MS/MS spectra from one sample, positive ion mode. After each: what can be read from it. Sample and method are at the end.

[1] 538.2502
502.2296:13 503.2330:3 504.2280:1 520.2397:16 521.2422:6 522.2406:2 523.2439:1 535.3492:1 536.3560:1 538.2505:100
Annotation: Best ion formula, uncertain: C30H34F2N3O4+. A better scan would help confirm this. RT 5.4 min.
Assigned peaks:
502.2296 = C30H30F2N3O2+ loss of 2 H2O
504.2280 = C29H31FN3O4+ loss of CH3F
520.2397 = C30H32F2N3O3+ loss of H2O
538.2505 = precursor
Candidates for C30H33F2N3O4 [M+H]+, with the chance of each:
CC(C)(O)c1ccc(CN2CCC(c3ccc4ncc(C5CCC(=O)NC5=O)cc4c3F)C(C)(O)C2)cc1F: 0.12
Cc1cccc(C(F)F)c1Oc1ccc(C(C)(C)O)cc1-c1cn(C)c(=O)c2[nH]c(C(=O)NC(C)(C)C)cc12: 0.03
not listed: 0.85

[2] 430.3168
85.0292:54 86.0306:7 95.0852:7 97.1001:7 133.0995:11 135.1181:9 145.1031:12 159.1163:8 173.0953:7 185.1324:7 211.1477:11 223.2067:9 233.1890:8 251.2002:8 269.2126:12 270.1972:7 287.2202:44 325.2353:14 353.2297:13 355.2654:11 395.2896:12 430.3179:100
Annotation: Best ion formula, uncertain: C23H44NO6+. A better scan would help confirm this. RT 5.5 min.

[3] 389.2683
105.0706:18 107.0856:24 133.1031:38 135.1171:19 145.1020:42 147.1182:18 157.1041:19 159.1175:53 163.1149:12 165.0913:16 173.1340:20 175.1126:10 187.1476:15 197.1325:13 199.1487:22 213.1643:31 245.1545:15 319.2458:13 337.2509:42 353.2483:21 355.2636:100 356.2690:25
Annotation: Composition C24H37O4+; not identified further. Class: Steroids and steroid derivatives. RT 5.5 min.
Assigned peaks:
105.0706 = C8H9+
107.0856 = C8H11+
135.1171 = C10H15+
145.1020 = C11H13+
159.1175 = C12H15+
165.0913 = C10H13O2+
175.1126 = C12H15O+
187.1476 = C14H19+
197.1325 = C15H17+ loss of C9H20O4
199.1487 = C15H19+ loss of C9H18O4
213.1643 = C16H21+ loss of C8H16O4
245.1545 = C16H21O2+ loss of C8H16O2
353.2483 = C24H33O2+ loss of 2 H2O

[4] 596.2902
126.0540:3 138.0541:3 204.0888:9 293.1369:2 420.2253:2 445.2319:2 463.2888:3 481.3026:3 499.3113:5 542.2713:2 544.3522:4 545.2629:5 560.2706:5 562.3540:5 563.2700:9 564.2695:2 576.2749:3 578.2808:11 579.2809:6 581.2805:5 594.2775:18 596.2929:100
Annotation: Mass differences fit H2O to 578.2808, 2 H2O to 560.2706. RT 5.5 min.

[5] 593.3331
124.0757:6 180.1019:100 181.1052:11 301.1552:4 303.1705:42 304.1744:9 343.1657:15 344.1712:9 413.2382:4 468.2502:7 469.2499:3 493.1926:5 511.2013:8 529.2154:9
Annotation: Tentatively Urobilinogen, CCC1=C(C)C(Cc2[nH]c(Cc3[nH]c(CC4NC(=O)C(C)=C4CC)c(C)c3CCC(=O)O)c(CCC(=O)O)c2C)NC1=O (C33H44N4O6, [M+H]+). Class: Tetrapyrroles and derivatives. RT 5.6 min.
Assigned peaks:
124.0757 = C7H10NO+
180.1019 = C10H14NO2+
301.1552 = C17H21N2O3+
303.1705 = C17H23N2O3+
343.1657 = C19H23N2O4+
468.2502 = C26H34N3O5+ loss of C7H11NO
Candidates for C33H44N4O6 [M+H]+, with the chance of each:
Urobilinogen, CCC1=C(C)C(Cc2[nH]c(Cc3[nH]c(CC4NC(=O)C(C)=C4CC)c(C)c3CCC(=O)O)c(CCC(=O)O)c2C)NC1=O: 0.63
CCC1=C(C)C(Cc2[nH]c(Cc3[nH]c(CC4NC(=O)C(CC)=C4C)c(C)c3CCC(=O)O)c(CCC(=O)O)c2C)NC1=O: 0.06
not listed: 0.31

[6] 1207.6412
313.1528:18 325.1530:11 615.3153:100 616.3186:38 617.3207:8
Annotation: Composition C66H88N8NaO12+; not identified further. Some main peaks are unassigned, so the spectrum may be mixed. RT 5.7 min.

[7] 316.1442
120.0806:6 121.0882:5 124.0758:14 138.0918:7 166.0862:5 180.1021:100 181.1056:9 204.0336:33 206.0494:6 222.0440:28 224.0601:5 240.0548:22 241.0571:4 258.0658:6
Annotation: Reads as calcium adduct ion (CaC13H26NO5+). RT 5.7 min.

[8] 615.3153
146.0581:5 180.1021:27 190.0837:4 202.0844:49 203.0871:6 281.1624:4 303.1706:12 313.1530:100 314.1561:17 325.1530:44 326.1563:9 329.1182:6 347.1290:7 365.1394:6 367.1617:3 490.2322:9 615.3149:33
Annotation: Tentatively Urobilinogen, CCC1=C(C)C(Cc2[nH]c(Cc3[nH]c(CC4NC(=O)C(C)=C4CC)c(C)c3CCC(=O)O)c(CCC(=O)O)c2C)NC1=O (C33H44N4O6, [M+Na]+). Class: Tetrapyrroles and derivatives. RT 5.7 min.
Assigned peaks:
146.0581 = C7H9NNaO+
180.1021 = C10H14NO2+
190.0837 = C9H13NNaO2+
202.0844 = C10H13NNaO2+
303.1706 = C17H23N2O3+
313.1530 = C16H22N2NaO3+
325.1530 = C17H22N2NaO3+
329.1182 = C22H17O3+
347.1290 = C22H19O4+
365.1394 = C22H21O5+
615.3149 = precursor
Candidates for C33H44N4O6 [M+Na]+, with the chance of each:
Urobilinogen, CCC1=C(C)C(Cc2[nH]c(Cc3[nH]c(CC4NC(=O)C(C)=C4CC)c(C)c3CCC(=O)O)c(CCC(=O)O)c2C)NC1=O: 0.55
CCC1=C(C)C(Cc2[nH]c(Cc3[nH]c(CC4NC(=O)C(CC)=C4C)c(C)c3CCC(=O)O)c(CCC(=O)O)c2C)NC1=O: 0.16
not listed: 0.29

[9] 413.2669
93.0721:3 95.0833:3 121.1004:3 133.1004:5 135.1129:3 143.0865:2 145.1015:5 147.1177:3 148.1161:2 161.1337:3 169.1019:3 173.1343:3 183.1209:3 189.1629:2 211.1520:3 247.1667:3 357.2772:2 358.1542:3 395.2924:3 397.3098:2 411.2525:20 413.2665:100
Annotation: Composition C24H38NaO4+; not identified further. RT 5.8 min.

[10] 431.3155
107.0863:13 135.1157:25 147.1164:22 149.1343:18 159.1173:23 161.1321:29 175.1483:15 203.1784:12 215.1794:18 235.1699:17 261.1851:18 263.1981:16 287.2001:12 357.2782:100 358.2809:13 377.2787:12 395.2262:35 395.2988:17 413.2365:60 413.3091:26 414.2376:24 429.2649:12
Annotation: Best ion formula, uncertain: C27H43O4+. RT 5.9 min.

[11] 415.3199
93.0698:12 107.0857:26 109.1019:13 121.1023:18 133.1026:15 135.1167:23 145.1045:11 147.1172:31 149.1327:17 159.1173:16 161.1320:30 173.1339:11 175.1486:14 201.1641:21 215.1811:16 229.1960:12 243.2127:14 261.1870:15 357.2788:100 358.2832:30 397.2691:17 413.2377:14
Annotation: [M+H-2H2O]+ of C27H46O5; a weak lead is CC(CCC(=O)OCCCO)C1CCC2C3CCC4CC(O)CCC4(C)C3CC(O)C12C or something close to it. Class: Steroids and steroid derivatives. RT 5.9 min.
Assigned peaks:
93.0698 = C7H9+
107.0857 = C8H11+
109.1019 = C8H13+
135.1167 = C10H15+
147.1172 = C11H15+
149.1327 = C11H17+
159.1173 = C12H15+
161.1320 = C12H17+
175.1486 = C13H19+
201.1641 = C15H21+
229.1960 = C17H25+ loss of C10H18O3
357.2788 = C24H37O2+ loss of C3H6O
Candidates, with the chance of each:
CC(CCC(=O)OCCCO)C1CCC2C3CCC4CC(O)CCC4(C)C3CC(O)C12C as [M+H-2H2O]+: 0.31
CC(CCC(=O)OCCCO)C1CCC2C3C(O)CC4CC(O)CCC4(C)C3CCC12C as [M+H-2H2O]+: 0.14
C=CCOC(=O)CCC(C)C1CCC2C3CCC4CC(O)CCC4(C)C3CC(O)C12C as [M+H-H2O]+: 0.07
COCCOC(=O)CCC(C)C1CCC2C3CCC4CC(O)CCC4(C)C3CC(O)C12C as [M+H-2H2O]+: 0.03
not listed: 0.45

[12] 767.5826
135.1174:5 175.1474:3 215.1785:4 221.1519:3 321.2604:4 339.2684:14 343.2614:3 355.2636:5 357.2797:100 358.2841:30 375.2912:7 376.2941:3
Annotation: [M+H]+ of C48H78O7; a weak lead is CC(CCC(=O)OC1CCC2(C)C(CCC3C2CC(O)C2(C)C(C(C)CCC(=O)O)CCC32)C1)C1CCC2C3CCC4CC(O)CCC4(C)C3CC(O)C12C or something close to it. RT 6.0 min.
Assigned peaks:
135.1174 = C10H15+
339.2684 = C24H35O+
355.2636 = C24H35O2+
357.2797 = C24H37O2+
375.2912 = C24H39O3+
Candidates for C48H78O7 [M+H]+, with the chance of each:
CC(CCC(=O)OC1CCC2(C)C(C1)CC(O)C1C2CCC2(C)C(C(C)CCC(=O)O)CCC12)C1CCC2C3C(O)CC4CC(O)CCC4(C)C3CCC12C: 0.12
CC(CCC(=O)OC1CCC2(C)C(CCC3C2CC(O)C2(C)C(C(C)CCC(=O)O)CCC32)C1)C1CCC2C3CCC4CC(O)CCC4(C)C3CC(O)C12C: 0.08
CC(CCC(=O)O)C1CCC2C3C(O)CC4CC(OC(=O)CCC(C)C5CCC6C7CCC8CC(O)CCC8(C)C7CC(O)C56C)CCC4(C)C3CCC12C: 0.03
CC(CCC(=O)OC1CCC2(C)C(C1)CC(O)C1C2CCC2(C)C(C(C)CCC(=O)O)CCC12)C1CCC2C3CC(O)C4CC(O)CCC4(C)C3CCC12C: 0.03
CC(CCC(=O)OC1CC2CC(O)CCC2(C)C2CCC3(C)C(C(C)CCC(=O)O)CCC3C12)C1CCC2C3C(O)CC4CC(O)CCC4(C)C3CCC12C: 0.03
not listed: 0.71

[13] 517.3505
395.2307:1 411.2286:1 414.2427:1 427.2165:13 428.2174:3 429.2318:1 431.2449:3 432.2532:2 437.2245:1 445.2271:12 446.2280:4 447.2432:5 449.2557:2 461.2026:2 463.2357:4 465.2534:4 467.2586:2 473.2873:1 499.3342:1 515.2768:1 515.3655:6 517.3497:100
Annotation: Best ion formula, uncertain: C31H49O6+. A better scan would help confirm this. RT 6.1 min.

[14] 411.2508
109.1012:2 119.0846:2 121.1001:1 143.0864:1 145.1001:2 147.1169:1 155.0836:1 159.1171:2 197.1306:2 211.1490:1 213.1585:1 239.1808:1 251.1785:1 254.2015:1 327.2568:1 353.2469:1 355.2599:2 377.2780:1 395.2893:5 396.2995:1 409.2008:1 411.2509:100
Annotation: Best ion formula, uncertain: C24H36NaO4+. RT 6.1 min.

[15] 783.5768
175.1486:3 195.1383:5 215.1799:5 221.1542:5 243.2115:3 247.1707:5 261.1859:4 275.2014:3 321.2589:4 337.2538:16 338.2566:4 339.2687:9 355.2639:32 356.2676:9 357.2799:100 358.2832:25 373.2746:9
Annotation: [M+H]+ of C48H78O8; a weak lead is CC(CCC(=O)O)C1CCC2C3C(O)CC4CC(OC(=O)CCC(C)C5CCC6C7C(O)CC8CC(O)CCC8(C)C7CC(O)C56C)CCC4(C)C3CCC12C or something close to it. RT 6.4 min.
Assigned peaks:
195.1383 = C12H19O2+
215.1799 = C16H23+
221.1542 = C14H21O2+
337.2538 = C24H33O+
339.2687 = C24H35O+
355.2639 = C24H35O2+
357.2799 = C24H37O2+
373.2746 = C24H37O3+
Candidates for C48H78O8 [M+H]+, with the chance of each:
CC(CCC(=O)O)C1CCC2C3C(O)CC4CC(OC(=O)CCC(C)C5CCC6C7C(O)CC8CC(O)CCC8(C)C7CC(O)C56C)CCC4(C)C3CCC12C: 0.38
CC(CCC(=O)OC1CCC2(C)C(C1)CC(O)C1C2CC(O)C2(C)C(C(C)CCC(=O)O)CCC12)C1CCC2C3CCC4CC(O)CCC4(C)C3CC(O)C12C: 0.10
CC(CCC(=O)OC1CCC2(C)C(C1)CC(O)C1C2CC(O)C2(C)C(C(C)CCC(=O)O)CCC12)C1CCC2C3C(O)CC4CC(O)CCC4(C)C3CCC12C: 0.07
not listed: 0.45

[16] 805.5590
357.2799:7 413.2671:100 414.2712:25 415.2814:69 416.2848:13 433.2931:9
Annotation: [M+Na]+ of C48H78O8; a weak lead is CC(CCC(=O)O)C1CCC2C3C(O)CC4CC(OC(=O)CCC(C)C5CCC6C7C(O)CC8CC(O)CCC8(C)C7CC(O)C56C)CCC4(C)C3CCC12C or something close to it. This ion alone may not settle the call. RT 6.4 min.
Assigned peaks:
357.2799 = C24H37O2+
413.2671 = C24H38NaO4+
415.2814 = C24H40NaO4+
433.2931 = C24H42NaO5+

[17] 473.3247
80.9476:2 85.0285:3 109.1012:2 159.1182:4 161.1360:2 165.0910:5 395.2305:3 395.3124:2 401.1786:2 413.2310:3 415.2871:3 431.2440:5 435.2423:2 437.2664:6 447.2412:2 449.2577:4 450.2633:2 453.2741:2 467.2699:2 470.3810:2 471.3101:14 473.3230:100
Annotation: Composition C27H46NaO5+; not identified further. A better scan would help confirm this. RT 6.4 min.

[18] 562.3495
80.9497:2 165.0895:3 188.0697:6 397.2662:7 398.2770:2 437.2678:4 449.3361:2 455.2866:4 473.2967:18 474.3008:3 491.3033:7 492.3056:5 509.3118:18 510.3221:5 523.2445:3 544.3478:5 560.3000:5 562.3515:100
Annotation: Composition C33H49NNaO5+; not identified further. A better scan would help confirm this. RT 6.6 min.

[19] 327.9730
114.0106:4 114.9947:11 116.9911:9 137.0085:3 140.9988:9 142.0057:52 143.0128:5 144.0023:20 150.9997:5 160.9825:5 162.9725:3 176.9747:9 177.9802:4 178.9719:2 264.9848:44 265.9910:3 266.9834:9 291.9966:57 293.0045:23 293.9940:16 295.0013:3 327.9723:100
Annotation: C9H6Cl2F6NO+; most likely C9H5Cl2F6NO as [M+H]+. No structure assigned. RT 6.7 min.
Assigned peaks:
114.0106 = C5H5ClN+
114.9947 = C5H4ClO+
142.0057 = C6H5ClNO+ loss of C3HClF6
144.0023 = C3H5ClF2NO+ loss of C6HClF4
176.9747 = C6H5Cl2NO+•
264.9848 = C8H4ClF6O+ loss of CH2ClN
291.9966 = C9H5ClF6NO+ loss of HCl
293.0045 = C9H6ClF6NO+•
327.9723 = precursor
Candidates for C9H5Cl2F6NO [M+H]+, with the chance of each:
2,5-dichloro-4-(1,1,2,3,3,3-hexafluoropropoxy)aniline, Nc1cc(Cl)c(OC(F)(F)C(F)C(F)(F)F)cc1Cl: 0.48
Nc1c(Cl)cc(OC(F)(F)C(F)C(F)(F)F)cc1Cl (in silico): 0.03
not listed: 0.49

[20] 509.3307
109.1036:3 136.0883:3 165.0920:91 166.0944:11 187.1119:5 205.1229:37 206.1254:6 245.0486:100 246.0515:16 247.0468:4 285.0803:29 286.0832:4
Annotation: C29H49O5S+; most likely C29H48O5S as [M+H]+. No structure assigned. RT 6.9 min.
Assigned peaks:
165.0920 = C10H13O2+
187.1119 = C13H15O+
205.1229 = C13H17O2+
245.0486 = C10H13O5S+
285.0803 = C13H17O5S+
Candidates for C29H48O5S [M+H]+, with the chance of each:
Cc1c(C)c2c(c(C)c1OS(=O)(=O)O)CCC(C)(C=CCC(C)CCCC(C)CCCC(C)C)O2 (in silico): 0.10
not listed: 0.90

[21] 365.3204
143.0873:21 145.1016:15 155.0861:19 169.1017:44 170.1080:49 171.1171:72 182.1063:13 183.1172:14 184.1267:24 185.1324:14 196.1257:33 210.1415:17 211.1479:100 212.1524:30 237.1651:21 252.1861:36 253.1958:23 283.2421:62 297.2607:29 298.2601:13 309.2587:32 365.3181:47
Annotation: Best ion formula, uncertain: C27H41+. RT 7.0 min.
Assigned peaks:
145.1016 = C11H13+
155.0861 = C12H11+
169.1017 = C13H13+ loss of C14H28
171.1171 = C13H15+ loss of C14H26
183.1172 = C14H15+ loss of C13H26
185.1324 = C14H17+ loss of C13H24
196.1257 = C15H16+•
211.1479 = C16H19+ loss of C11H22
253.1958 = C19H25+ loss of C8H16
283.2421 = C21H31+ loss of C6H10
309.2587 = C23H33+ loss of C4H8
365.3181 = precursor
Candidates, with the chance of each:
Cc1cc2c(c3c1C(C(C)CCCC(C)C)CC3)CCC1CC(O)CCC21C as [M+H-H2O]+: 0.09
Cc1c2c(cc3c1CCC1(C)C3CCC1C(C)CCCC(C)C)C=CCC2 as [M+H]+: 0.05
not listed: 0.86

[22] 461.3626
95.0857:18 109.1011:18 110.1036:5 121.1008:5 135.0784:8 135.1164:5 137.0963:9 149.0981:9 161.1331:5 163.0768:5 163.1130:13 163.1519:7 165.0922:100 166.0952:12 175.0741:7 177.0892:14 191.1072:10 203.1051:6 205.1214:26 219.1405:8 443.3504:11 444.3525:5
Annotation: Composition C29H49O4+; not identified further. A better scan would help confirm this. RT 7.6 min.

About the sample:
Sample origin: Acinonyx jubatus
Mass spectrometer: maXis
Study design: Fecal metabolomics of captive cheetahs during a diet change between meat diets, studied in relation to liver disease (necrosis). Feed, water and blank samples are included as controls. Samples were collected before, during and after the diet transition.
Sample: material: feces; time: DAY 5; health: healthy; treatment: diet change to new meat diet; method: C18 positive ESI maXis
Data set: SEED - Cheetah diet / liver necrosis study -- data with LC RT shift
